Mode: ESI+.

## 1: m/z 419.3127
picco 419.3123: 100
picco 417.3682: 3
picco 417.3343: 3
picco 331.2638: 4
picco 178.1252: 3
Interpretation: Best ion formula, uncertain: C24H44NaO4+. RT = 676 s

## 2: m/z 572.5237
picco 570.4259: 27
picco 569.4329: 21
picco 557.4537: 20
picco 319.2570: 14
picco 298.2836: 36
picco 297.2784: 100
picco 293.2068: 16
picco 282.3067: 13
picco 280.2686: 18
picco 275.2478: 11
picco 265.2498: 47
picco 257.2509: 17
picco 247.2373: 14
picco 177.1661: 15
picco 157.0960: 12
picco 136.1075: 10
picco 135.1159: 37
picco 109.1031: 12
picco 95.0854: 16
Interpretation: Best ion formula, uncertain: C34H70NO5+. Some main peaks are unassigned, so the spectrum may be mixed. RT = 683 s

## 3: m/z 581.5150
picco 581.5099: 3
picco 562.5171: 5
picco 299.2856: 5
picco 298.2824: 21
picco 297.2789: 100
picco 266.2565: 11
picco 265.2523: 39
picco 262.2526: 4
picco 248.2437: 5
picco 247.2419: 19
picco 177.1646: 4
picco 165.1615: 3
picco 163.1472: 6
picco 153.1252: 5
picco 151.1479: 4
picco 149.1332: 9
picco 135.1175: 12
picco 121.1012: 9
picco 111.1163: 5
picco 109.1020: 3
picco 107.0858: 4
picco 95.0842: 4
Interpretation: Best ion formula, uncertain: C36H69O5+. Estimated probability 0.75. RT = 686 s.
Annotated peaks: 581.5099 = precursor; 297.2789 = C19H37O2+; 265.2523 = C18H33O+; 247.2419 = C18H31+; 177.1646 = C13H21+; 163.1472 = C12H19+; 149.1332 = C11H17+; 135.1175 = C10H15+; 121.1012 = C9H13+; 111.1163 = C8H15+

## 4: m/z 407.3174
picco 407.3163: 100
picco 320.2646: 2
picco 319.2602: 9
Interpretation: Best ion formula, uncertain: C25H43O4+. May be an in-source fragment. RT = 690 s

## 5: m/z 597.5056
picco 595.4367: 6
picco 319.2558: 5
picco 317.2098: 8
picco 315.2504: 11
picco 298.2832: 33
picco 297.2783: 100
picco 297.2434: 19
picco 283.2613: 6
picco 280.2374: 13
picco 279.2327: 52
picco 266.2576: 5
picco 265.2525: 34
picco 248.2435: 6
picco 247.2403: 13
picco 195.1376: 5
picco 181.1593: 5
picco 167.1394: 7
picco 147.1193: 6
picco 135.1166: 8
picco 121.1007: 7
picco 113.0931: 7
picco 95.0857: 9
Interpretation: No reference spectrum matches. No formula scored well. Fragments with one fitting formula: 135.1166 C10H15+, 121.1007 C9H13+, 95.0857 C7H11+. RT = 696 s

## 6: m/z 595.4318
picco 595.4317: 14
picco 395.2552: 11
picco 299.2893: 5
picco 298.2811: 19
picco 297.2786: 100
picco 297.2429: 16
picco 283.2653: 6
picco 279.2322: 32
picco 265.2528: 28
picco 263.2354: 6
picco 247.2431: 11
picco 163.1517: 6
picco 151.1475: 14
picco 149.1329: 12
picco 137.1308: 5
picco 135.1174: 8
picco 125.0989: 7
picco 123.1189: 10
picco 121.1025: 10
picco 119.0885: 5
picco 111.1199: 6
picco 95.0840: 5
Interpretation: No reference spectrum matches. Formula candidates: C33H59N2O7+ (score 0.27, explains 61%). Fragments with one fitting formula: 151.1475 C11H19+, 149.1329 C11H17+, 135.1174 C10H15+. RT = 699 s

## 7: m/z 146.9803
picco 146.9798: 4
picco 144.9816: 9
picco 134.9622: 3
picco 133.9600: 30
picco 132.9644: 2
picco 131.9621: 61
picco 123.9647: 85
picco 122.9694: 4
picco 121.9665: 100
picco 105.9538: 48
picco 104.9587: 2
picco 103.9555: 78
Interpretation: Likely inorganic or metal-containing ion. Estimated probability 0.80. RT = 704 s

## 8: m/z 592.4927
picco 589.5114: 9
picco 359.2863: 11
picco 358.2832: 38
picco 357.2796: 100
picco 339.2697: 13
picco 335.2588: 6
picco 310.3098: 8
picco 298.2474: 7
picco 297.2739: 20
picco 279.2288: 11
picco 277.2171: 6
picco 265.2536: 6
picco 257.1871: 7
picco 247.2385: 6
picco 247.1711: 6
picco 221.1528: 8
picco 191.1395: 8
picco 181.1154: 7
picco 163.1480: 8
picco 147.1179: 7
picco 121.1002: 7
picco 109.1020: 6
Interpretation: Best ion formula, uncertain: C36H66NO5+. This ion alone may not settle the call. Some main peaks are unassigned, so the spectrum may be mixed. RT = 711 s

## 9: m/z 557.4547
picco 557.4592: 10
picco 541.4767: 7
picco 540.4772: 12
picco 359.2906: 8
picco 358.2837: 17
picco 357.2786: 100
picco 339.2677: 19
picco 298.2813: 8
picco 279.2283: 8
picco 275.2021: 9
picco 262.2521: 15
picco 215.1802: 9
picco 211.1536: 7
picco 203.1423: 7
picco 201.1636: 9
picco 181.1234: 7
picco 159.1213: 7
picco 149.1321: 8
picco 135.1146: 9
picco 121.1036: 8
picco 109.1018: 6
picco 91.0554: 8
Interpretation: Best ion formula, uncertain: C36H61O4+. Estimated probability 0.68. RT = 711 s.
Annotated peaks: 557.4592 = precursor; 357.2786 = C24H37O2+; 339.2677 = C24H35O+; 275.2021 = C18H27O2+; 215.1802 = C16H23+; 203.1423 = C14H19O+; 201.1636 = C15H21+; 181.1234 = C11H17O2+; 149.1321 = C11H17+; 109.1018 = C8H13+

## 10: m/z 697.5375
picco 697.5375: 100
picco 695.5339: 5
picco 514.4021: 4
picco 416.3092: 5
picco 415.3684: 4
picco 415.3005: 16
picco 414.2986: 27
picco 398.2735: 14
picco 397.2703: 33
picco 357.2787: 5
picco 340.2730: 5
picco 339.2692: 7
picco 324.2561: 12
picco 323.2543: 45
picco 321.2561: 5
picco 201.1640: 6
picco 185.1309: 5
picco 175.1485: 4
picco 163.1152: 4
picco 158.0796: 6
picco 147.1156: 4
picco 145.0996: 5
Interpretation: Ion C42H74NaO6+, likely [M+Na]+ of C42H74O6; structure open. Likely class: Steroids and steroid derivatives. This ion alone may not settle the call. Estimated probability 0.83. RT = 712 s.
Annotated peaks: 415.3005 = C21H44NaO6+; 397.2703 = C24H38NaO3+; 340.2730 = C22H37NaO+•; 339.2692 = C24H35O+; 323.2543 = C18H36NaO3+; 201.1640 = C15H21+; 175.1485 = C13H19+

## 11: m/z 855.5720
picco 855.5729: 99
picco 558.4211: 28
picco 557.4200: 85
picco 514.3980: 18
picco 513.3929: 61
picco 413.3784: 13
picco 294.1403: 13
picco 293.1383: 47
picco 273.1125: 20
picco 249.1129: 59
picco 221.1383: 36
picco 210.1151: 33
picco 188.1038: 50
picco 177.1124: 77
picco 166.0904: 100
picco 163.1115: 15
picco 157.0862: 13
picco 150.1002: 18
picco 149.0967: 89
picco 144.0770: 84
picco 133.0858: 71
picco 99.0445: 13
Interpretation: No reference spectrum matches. No formula scored well. Fragments with one fitting formula: 149.0967 C10H13O+, 99.0445 C5H7O2+. RT = 722 s

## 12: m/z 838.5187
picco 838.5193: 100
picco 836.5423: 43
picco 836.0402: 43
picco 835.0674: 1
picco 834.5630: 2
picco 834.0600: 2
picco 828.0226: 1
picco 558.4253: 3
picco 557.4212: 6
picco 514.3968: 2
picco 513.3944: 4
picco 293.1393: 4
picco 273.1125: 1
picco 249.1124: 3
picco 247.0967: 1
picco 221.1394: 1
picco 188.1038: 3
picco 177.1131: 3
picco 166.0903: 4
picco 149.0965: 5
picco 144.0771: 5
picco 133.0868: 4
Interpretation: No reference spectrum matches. No formula scored well. Fragments with one fitting formula: 149.0965 C10H13O+, 133.0868 C6H13O3+. RT = 723 s

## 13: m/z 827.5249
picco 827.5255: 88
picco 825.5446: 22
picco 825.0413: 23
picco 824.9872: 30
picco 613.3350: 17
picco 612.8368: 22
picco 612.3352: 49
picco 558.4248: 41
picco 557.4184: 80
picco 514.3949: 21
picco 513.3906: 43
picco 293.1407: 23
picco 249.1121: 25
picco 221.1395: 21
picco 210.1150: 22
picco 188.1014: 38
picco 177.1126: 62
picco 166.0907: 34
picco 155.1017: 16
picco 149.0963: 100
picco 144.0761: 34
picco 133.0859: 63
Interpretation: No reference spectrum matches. No formula scored well. Fragments with one fitting formula: 144.0761 C5H10N3O2+. RT = 724 s

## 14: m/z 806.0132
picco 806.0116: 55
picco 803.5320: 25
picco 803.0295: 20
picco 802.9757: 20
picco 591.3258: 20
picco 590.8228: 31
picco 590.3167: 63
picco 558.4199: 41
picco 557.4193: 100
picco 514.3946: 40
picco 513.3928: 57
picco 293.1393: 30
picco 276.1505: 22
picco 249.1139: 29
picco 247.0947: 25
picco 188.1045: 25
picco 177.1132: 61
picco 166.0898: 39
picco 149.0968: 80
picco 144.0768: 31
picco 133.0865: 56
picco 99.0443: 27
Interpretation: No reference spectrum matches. No formula scored well. Fragments with one fitting formula: 149.0968 C10H13O+, 133.0865 C6H13O3+. Commonly read as 133.0865 (polyethylene glycol unit), though other structures fit. RT = 725 s

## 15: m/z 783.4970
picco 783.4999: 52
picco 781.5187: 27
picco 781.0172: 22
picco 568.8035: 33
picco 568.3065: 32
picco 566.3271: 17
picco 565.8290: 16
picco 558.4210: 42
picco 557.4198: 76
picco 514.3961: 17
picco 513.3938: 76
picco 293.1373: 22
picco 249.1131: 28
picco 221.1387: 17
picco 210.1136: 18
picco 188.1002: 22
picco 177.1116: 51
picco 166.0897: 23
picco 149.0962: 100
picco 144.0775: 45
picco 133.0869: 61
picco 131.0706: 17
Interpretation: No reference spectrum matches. No formula scored well. Fragments with one fitting formula: 133.0869 C6H13O3+, 131.0706 C6H11O3+. Commonly read as 133.0869 (polyethylene glycol unit), though other structures fit. RT = 727 s

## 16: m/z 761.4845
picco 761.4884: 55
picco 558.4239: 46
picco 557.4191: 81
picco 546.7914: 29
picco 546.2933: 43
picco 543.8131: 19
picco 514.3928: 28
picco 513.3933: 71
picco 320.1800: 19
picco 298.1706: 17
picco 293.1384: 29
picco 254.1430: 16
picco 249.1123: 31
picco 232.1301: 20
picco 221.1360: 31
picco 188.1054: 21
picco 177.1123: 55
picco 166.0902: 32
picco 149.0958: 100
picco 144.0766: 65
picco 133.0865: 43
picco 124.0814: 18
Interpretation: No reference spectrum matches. No formula scored well. Fragments with one fitting formula: 133.0865 C6H13O3+. Commonly read as 133.0865 (polyethylene glycol unit), though other structures fit. RT = 728 s

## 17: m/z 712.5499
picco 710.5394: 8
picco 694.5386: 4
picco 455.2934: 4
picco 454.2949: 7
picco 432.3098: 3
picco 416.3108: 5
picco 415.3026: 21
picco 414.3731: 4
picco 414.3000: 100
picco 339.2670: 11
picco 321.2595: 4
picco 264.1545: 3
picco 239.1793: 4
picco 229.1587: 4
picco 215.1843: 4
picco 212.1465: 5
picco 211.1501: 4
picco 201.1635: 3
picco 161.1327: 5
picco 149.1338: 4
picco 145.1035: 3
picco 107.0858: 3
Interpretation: [M+H]+ of C44H73NO6; a weak lead is CCCCCC=CCC=CCCCCCCCC(=O)OC1CCC2(C)C(CCC3C2CC(O)C2(C)C(C(C)CCC(=O)NCC(=O)O)CCC32)C1 or something close to it. Estimated probability 0.52. RT = 742 s.
Annotated peaks: 454.2949 = C28H40NO4+; 414.3000 = C26H40NO3+; 339.2670 = C24H35O+; 321.2595 = C24H33+; 239.1793 = C18H23+; 229.1587 = C16H21O+; 161.1327 = C12H17+
Possible structures for C44H73NO6 [M+H]+ (probability): CCCCCC=CCC=CCCCCCCCC(=O)OC1CCC2(C)C(CCC3C2CC(O)C2(C)C(C(C)CCC(=O)NCC(=O)O)CCC32)C1: 34%; none of these: 66%

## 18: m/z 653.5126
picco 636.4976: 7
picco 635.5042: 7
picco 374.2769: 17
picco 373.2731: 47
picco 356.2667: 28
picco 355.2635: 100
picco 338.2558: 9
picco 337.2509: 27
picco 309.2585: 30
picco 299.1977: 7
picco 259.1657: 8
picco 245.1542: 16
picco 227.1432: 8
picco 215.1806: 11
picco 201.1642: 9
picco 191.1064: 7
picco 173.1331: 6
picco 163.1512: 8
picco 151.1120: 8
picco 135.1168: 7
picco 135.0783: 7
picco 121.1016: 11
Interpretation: Ion C42H69O5+, likely [M+H]+ of C42H68O5; structure open. Likely class: Steroids and steroid derivatives. Estimated probability 0.85. RT = 749 s.
Annotated peaks: 635.5042 = C42H67O4+; 373.2731 = C24H37O3+; 355.2635 = C24H35O2+; 337.2509 = C24H33O+; 309.2585 = C23H33+; 245.1542 = C16H21O2+; 227.1432 = C16H19O+; 215.1806 = C16H23+; 201.1642 = C15H21+; 191.1064 = C12H15O2+; 173.1331 = C13H17+; 151.1120 = C10H15O+; 135.1168 = C10H15+; 121.1016 = C9H13+
Possible structures for C42H68O5 [M+H]+ (probability): CCCCCC=CCC=CCCCCCCCC(=O)OC1CCC2(C)C(CCC3C2CC(=O)C2(C)C(C(C)CCC(=O)O)CCC32)C1 (in silico): 19%; none of these: 81%

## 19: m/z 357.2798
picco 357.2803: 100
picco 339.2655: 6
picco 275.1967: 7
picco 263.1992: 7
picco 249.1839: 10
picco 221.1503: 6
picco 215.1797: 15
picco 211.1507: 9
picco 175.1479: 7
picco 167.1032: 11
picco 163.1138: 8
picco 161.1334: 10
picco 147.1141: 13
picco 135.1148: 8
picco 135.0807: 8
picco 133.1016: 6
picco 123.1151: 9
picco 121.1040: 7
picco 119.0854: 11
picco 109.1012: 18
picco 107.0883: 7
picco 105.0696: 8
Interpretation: The ion is C24H37O2+. RT = 753 s

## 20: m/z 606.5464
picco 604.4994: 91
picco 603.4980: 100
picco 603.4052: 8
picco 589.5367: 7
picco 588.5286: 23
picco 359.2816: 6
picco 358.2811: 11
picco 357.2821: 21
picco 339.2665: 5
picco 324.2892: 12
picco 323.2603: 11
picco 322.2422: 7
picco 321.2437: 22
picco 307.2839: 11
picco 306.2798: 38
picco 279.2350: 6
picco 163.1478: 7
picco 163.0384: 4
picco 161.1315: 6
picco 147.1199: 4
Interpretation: Best ion formula, uncertain: C38H72NO4+. Some main peaks are unassigned, so the spectrum may be mixed. RT = 754 s

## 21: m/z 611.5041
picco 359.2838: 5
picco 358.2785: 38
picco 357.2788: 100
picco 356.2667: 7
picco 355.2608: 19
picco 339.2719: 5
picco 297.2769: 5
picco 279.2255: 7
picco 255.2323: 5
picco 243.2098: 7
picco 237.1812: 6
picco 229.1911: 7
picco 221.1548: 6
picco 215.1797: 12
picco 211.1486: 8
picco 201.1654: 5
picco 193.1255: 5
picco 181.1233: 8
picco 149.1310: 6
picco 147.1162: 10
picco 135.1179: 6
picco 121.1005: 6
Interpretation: Best ion formula, uncertain: C40H67O4+. Estimated probability 0.54. RT = 759 s.
Annotated peaks: 357.2788 = C24H37O2+; 355.2608 = C24H35O2+; 297.2769 = C19H37O2+; 255.2323 = C16H31O2+; 243.2098 = C18H27+; 221.1548 = C14H21O2+; 215.1797 = C16H23+; 211.1486 = C16H19+; 181.1233 = C11H17O2+; 147.1162 = C11H15+; 121.1005 = C9H13+

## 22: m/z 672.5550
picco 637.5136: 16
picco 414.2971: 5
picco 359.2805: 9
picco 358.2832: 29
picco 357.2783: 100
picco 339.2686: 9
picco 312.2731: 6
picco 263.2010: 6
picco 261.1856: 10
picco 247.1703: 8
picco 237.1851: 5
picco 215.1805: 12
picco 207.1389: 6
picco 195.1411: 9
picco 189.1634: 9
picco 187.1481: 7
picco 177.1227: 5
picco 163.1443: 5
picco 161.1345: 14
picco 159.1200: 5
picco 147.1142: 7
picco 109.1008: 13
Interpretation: Best ion formula, uncertain: C42H74NO5+. Likely class: Steroids and steroid derivatives. Estimated probability 0.66. RT = 764 s.
Annotated peaks: 357.2783 = C24H37O2+; 339.2686 = C24H35O+; 263.2010 = C17H27O2+; 261.1856 = C17H25O2+; 247.1703 = C16H23O2+; 237.1851 = C15H25O2+; 215.1805 = C16H23+; 207.1389 = C13H19O2+; 189.1634 = C14H21+; 187.1481 = C14H19+; 109.1008 = C8H13+

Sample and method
Organism: Homo sapiens
MS platform: maXis
Study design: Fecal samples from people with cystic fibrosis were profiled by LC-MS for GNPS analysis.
Material: feces
Clinical group: cystic fibrosis
Title: CF Fecal study
Repository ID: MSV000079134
